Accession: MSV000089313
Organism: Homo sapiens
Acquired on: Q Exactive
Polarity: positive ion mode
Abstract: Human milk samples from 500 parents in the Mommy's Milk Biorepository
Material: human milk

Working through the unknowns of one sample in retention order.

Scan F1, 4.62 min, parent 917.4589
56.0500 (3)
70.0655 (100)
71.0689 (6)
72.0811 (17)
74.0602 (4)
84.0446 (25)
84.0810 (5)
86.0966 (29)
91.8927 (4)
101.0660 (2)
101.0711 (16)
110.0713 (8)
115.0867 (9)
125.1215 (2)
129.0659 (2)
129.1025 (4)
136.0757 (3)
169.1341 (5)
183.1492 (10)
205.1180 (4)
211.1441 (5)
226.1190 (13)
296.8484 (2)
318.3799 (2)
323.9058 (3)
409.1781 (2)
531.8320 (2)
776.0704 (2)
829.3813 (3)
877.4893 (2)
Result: Low-mass fragments fit 115.0867 C5H11N2O+, 110.0713 C5H8N3+, 101.0711 C4H9N2O+, 86.0966 C5H12N+, 84.0810 C5H10N+, 84.0446 C4H6NO+, 72.0811 C4H10N+, 70.0655 C4H8N+.

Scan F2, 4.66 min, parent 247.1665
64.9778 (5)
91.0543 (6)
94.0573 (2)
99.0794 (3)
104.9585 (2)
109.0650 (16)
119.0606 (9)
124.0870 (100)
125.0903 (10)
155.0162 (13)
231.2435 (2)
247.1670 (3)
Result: Best ion formula, uncertain: C12H19N6+. This scan alone may not settle the call.
Annotated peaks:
- 91.0543 C7H7+
- 119.0606 C7H7N2+
- 124.0870 C6H10N3+
- 247.1670 C12H19N6+ precursor

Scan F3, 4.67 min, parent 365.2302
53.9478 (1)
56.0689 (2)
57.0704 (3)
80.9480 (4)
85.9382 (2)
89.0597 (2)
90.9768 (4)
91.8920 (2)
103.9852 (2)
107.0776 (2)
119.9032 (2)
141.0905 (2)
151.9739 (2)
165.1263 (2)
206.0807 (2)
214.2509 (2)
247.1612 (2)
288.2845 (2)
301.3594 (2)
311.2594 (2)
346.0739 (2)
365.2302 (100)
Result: Best ion formula, uncertain: C19H34NaO5+. This ion alone may not settle the call.

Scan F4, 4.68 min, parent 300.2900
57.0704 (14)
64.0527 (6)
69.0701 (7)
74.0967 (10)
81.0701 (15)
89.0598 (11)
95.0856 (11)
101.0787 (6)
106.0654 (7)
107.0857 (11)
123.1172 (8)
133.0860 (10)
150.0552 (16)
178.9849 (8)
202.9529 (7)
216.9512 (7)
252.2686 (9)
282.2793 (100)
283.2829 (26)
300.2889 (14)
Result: Likely formula C18H37NO2 ([M+H]+, ion C18H38NO2+).
Annotated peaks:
- 57.0704 C4H9+
- 69.0701 C5H9+
- 74.0967 C4H12N+
- 81.0701 C6H9+
- 95.0856 C7H11+
- 107.0857 C8H11+
- 123.1172 C9H15+
- 252.2686 C17H34N+
- 282.2793 C18H36NO+
- 300.2889 C18H38NO2+ precursor

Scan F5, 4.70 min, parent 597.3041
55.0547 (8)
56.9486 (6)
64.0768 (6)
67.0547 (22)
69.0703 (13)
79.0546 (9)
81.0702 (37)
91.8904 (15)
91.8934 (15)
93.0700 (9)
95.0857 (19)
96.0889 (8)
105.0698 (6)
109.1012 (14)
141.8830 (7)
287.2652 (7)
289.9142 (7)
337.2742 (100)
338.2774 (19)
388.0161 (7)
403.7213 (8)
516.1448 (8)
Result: A weak lead: LPI 18:2, C27H49O12P, [M+H]+.
Annotated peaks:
- 55.0547 C4H7+
- 67.0547 C5H7+
- 69.0703 C5H9+
- 79.0546 C6H7+
- 81.0702 C6H9+
- 93.0700 C7H9+
- 95.0857 C7H11+
- 105.0698 C8H9+
- 109.1012 C8H13+
- 337.2742 C21H37O3+

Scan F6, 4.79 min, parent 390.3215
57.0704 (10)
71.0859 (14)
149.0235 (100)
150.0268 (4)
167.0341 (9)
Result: Likely formula C21H40O5 ([M+NH4]+, ion C21H44NO5+).

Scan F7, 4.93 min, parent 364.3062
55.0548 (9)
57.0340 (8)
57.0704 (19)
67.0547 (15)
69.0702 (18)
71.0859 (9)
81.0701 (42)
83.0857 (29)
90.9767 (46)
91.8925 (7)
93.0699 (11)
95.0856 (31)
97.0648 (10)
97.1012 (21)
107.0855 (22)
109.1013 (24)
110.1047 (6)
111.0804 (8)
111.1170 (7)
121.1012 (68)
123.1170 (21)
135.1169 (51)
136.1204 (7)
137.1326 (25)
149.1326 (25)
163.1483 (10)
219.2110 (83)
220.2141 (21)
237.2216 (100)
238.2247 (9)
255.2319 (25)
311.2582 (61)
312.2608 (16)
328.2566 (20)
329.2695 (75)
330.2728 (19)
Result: A weak lead: MG 16:0;O, C19H38O5, [M+NH4]+.
Annotated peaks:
- 55.0548 C4H7+
- 57.0340 C3H5O+
- 57.0704 C4H9+
- 67.0547 C5H7+
- 69.0702 C5H9+
- 71.0859 C5H11+
- 81.0701 C6H9+
- 83.0857 C6H11+
- 93.0699 C7H9+
- 95.0856 C7H11+
- 97.0648 C6H9O+
- 97.1012 C7H13+
- 107.0855 C8H11+
- 109.1013 C8H13+
- 111.0804 C7H11O+
- 111.1170 C8H15+
- 121.1012 C9H13+
- 123.1170 C9H15+
- 135.1169 C10H15+
- 137.1326 C10H17+
- 149.1326 C11H17+
- 163.1483 C12H19+
- 219.2110 C16H27+
- 237.2216 C16H29O+
- 255.2319 C16H31O2+
- 311.2582 C19H35O3+
- 329.2695 C19H37O4+

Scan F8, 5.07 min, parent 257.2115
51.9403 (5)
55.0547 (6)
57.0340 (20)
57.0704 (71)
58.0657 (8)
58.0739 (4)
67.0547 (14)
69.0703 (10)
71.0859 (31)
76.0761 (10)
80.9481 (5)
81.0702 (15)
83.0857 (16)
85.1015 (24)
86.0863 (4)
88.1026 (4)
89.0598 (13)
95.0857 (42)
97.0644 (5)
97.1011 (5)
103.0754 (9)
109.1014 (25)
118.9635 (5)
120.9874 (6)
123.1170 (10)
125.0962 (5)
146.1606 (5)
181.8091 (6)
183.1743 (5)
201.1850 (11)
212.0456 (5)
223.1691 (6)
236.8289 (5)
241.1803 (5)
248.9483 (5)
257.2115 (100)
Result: Probably MG 12:0, C15H30O4, as [M+H-H2O]+.
Annotated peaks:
- 55.0547 C4H7+
- 57.0340 C3H5O+
- 57.0704 C4H9+
- 67.0547 C5H7+
- 69.0703 C5H9+
- 71.0859 C5H11+
- 81.0702 C6H9+
- 83.0857 C6H11+
- 85.1015 C6H13+
- 95.0857 C7H11+
- 97.0644 C6H9O+
- 97.1011 C7H13+
- 103.0754 C5H11O2+
- 109.1014 C8H13+
- 123.1170 C9H15+
- 125.0962 C8H13O+
- 183.1743 C12H23O+
- 201.1850 C12H25O2+
- 223.1691 C14H23O2+
- 241.1803 C14H25O3+
- 257.2115 C15H29O3+ precursor

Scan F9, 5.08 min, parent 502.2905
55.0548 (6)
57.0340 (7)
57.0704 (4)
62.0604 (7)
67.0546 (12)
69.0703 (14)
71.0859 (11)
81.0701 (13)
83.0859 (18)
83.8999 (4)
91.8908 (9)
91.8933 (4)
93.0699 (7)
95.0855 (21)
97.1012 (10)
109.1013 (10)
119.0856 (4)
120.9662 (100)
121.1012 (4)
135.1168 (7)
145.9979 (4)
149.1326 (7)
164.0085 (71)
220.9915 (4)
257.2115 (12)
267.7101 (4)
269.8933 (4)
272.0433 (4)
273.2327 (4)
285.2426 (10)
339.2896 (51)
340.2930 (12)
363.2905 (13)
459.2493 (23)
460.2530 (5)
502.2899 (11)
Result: Composition C23H46NNaO7P+; not identified further. Class: Glycerophospholipids.
Annotated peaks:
- 55.0548 C4H7+
- 57.0340 C3H5O+
- 57.0704 C4H9+
- 62.0604 C2H8NO+
- 67.0546 C5H7+
- 69.0703 C5H9+
- 71.0859 C5H11+
- 81.0701 C6H9+
- 83.0859 C6H11+
- 93.0699 C7H9+
- 95.0855 C7H11+
- 97.1012 C7H13+
- 109.1013 C8H13+
- 119.0856 C9H11+
- 121.1012 C9H13+
- 135.1168 C10H15+
- 149.1326 C11H17+
- 164.0085 C2H8NNaO4P+
- 257.2115 C15H29O3+
- 285.2426 C17H33O3+
- 339.2896 C21H39O3+
- 459.2493 C21H41NaO7P+
- 502.2899 C23H46NNaO7P+ precursor

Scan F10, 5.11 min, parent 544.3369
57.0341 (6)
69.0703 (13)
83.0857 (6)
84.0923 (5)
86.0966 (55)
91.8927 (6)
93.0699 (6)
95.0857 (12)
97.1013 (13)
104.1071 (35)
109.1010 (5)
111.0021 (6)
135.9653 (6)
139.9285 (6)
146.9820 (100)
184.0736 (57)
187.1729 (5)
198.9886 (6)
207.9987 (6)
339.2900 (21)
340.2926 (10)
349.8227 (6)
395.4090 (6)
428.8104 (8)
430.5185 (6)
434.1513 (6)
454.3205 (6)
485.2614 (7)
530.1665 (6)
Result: Probably LPC 18:1, C26H52NO7P, as [M+Na]+.
Annotated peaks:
- 57.0341 C3H5O+
- 69.0703 C5H9+
- 83.0857 C6H11+
- 86.0966 C5H12N+
- 93.0699 C7H9+
- 95.0857 C7H11+
- 97.1013 C7H13+
- 104.1071 C5H14NO+
- 109.1010 C8H13+
- 146.9820 C2H5NaO4P+
- 207.9987 C3H8NNaO6P+
- 339.2900 C21H39O3+

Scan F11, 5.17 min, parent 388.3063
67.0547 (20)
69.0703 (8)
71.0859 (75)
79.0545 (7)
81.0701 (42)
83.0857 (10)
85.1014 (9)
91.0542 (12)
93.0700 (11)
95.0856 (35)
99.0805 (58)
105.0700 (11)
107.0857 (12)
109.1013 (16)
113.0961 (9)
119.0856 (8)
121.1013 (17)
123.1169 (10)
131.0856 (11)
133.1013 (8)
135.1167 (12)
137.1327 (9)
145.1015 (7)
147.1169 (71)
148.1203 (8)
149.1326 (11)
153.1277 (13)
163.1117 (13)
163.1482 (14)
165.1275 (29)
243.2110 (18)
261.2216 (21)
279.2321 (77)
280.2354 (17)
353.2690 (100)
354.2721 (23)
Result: Likely formula C21H38O5 ([M+NH4]+, ion C21H42NO5+).
Annotated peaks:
- 67.0547 C5H7+
- 69.0703 C5H9+
- 71.0859 C5H11+
- 79.0545 C6H7+
- 81.0701 C6H9+
- 83.0857 C6H11+
- 85.1014 C6H13+
- 91.0542 C7H7+
- 93.0700 C7H9+
- 95.0856 C7H11+
- 99.0805 C6H11O+
- 105.0700 C8H9+
- 107.0857 C8H11+
- 109.1013 C8H13+
- 113.0961 C7H13O+
- 119.0856 C9H11+
- 121.1013 C9H13+
- 123.1169 C9H15+
- 131.0856 C10H11+
- 133.1013 C10H13+
- 135.1167 C10H15+
- 137.1327 C10H17+
- 145.1015 C11H13+
- 147.1169 C11H15+
- 149.1326 C11H17+
- 153.1277 C10H17O+
- 163.1117 C11H15O+
- 163.1482 C12H19+
- 165.1275 C11H17O+
- 243.2110 C18H27+
- 261.2216 C18H29O+
- 279.2321 C18H31O2+
- 353.2690 C21H37O4+

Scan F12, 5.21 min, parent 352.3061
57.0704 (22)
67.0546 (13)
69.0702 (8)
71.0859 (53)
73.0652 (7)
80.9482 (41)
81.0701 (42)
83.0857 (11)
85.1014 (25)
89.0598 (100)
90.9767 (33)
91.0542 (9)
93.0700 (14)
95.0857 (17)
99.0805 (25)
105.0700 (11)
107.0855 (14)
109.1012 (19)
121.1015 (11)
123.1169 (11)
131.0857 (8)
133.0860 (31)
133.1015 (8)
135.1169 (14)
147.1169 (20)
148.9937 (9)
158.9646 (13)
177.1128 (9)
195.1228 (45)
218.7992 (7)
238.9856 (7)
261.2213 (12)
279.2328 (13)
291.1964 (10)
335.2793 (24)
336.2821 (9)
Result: Best ion formula, uncertain: C18H42NO5+.
Structure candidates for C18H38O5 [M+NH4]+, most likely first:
- 2-[2-[2-(2-decoxyethoxy)ethoxy]ethoxy]ethanol, CCCCCCCCCCOCCOCCOCCOCCO, p=43%
- something else, p=57%
Annotated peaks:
- 57.0704 C4H9+
- 67.0546 C5H7+
- 69.0702 C5H9+
- 71.0859 C5H11+
- 73.0652 C4H9O+
- 81.0701 C6H9+
- 83.0857 C6H11+
- 85.1014 C6H13+
- 91.0542 C7H7+
- 93.0700 C7H9+
- 95.0857 C7H11+
- 99.0805 C6H11O+
- 105.0700 C8H9+
- 107.0855 C8H11+
- 109.1012 C8H13+
- 121.1015 C9H13+
- 123.1169 C9H15+
- 131.0857 C10H11+
- 133.1015 C10H13+
- 135.1169 C10H15+
- 147.1169 C11H15+
- 195.1228 C8H19O5+
- 335.2793 C18H39O5+

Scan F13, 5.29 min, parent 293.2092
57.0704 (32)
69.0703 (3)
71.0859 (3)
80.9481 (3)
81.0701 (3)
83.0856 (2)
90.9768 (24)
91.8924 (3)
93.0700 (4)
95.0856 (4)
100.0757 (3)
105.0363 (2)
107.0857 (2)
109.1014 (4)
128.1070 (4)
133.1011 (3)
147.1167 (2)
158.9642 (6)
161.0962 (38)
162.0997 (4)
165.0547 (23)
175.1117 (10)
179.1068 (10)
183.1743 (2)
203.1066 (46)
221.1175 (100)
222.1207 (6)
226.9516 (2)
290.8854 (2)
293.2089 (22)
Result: Composition C16H30NaO3+; not identified further. This ion alone may not settle the call. Some main peaks are unassigned, so the spectrum may be mixed.

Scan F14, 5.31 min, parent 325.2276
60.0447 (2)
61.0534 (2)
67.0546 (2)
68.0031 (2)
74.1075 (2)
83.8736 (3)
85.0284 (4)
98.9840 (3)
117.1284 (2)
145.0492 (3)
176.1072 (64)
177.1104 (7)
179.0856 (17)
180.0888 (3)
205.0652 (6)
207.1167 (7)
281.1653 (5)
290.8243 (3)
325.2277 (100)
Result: Composition C21H29N2O+; not identified further. Class: Benzene and substituted derivatives. This scan alone may not settle the call.
Annotated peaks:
- 176.1072 C11H14NO+
- 179.0856 C14H11+
- 207.1167 C16H15+
- 281.1653 C18H21N2O+
- 325.2277 C21H29N2O+ precursor

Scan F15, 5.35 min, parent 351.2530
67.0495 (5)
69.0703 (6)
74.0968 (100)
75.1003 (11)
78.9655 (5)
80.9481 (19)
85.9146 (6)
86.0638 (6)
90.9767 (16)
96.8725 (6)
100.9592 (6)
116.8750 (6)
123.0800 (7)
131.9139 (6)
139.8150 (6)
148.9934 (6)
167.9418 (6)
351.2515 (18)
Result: Composition C21H35O4+; not identified further. This scan alone may not settle the call. Some main peaks are unassigned, so the spectrum may be mixed.

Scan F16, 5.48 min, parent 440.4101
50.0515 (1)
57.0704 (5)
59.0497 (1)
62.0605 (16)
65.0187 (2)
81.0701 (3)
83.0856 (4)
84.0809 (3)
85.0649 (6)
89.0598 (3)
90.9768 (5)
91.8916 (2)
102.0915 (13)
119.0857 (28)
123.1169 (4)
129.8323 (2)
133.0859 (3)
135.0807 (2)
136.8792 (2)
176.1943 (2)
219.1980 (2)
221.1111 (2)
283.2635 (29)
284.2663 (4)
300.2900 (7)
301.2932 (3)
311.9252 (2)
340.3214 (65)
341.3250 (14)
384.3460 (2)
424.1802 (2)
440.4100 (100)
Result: Likely formula C27H53NO3 ([M+H]+, ion C27H54NO3+).
Annotated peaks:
- 57.0704 C4H9+
- 62.0605 C2H8NO+
- 81.0701 C6H9+
- 83.0856 C6H11+
- 84.0809 C5H10N+
- 85.0649 C5H9O+
- 102.0915 C5H12NO+
- 119.0857 C9H11+
- 123.1169 C9H15+
- 283.2635 C18H35O2+
- 300.2900 C18H38NO2+
- 340.3214 C21H42NO2+
- 440.4100 C27H54NO3+ precursor
